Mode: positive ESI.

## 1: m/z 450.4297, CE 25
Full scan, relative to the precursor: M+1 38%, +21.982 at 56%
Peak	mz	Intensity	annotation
1	81.0704	35	C6H9+
2	83.0859	15	C6H11+
3	85.1017	6	C6H13+
4	95.0858	40	C7H11+
5	97.1014	20	C7H13+
6	109.1013	27	C8H13+
7	111.1170	9	C8H15+
8	121.1011	7	C9H13+
9	123.1164	14	C9H15+
10	137.1323	6	C10H17+
11	149.1325	5	C11H17+
12	226.8699	9
13	397.3813	8
14	405.4099	7	C28H53O+ (loss of CH3NO)
15	415.3919	21
16	432.4192	10	C29H54NO+ (loss of H2O)
17	433.4028	100
18	450.4348	16	C29H56NO2+ (precursor)
Call: Ion formula C29H56NO2+; adduct and structure open. Retention 6.6 min.

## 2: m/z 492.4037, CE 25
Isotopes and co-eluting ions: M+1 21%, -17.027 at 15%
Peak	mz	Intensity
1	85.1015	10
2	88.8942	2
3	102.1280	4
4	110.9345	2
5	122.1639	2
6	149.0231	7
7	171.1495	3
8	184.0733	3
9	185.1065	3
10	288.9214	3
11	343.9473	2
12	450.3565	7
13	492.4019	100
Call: Low-mass fragments fit 171.1495 C9H19N2O+, 102.1280 C6H16N+, 85.1015 C6H13+. Retention 6.6 min.

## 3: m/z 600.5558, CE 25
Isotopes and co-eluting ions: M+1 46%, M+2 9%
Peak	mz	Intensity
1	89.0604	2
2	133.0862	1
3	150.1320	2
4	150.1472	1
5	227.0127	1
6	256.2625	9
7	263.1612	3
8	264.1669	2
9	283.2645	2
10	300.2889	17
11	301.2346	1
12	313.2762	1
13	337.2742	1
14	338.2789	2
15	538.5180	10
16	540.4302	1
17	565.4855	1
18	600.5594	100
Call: Low-mass fragments fit 133.0862 C6H13O3+, 89.0604 C4H9O2+. Retention 6.6 min.

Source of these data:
Acquired on: Thermo Q Exactive Plus Orbitrap
Sample metadata: run type: pooled QC; method: positive mode, reversed phase C18; chromatography: Reversed phase; ACQUITY UPLC CSH C18 (100 x 2.1mm,1.7um); material: Liver
Dataset: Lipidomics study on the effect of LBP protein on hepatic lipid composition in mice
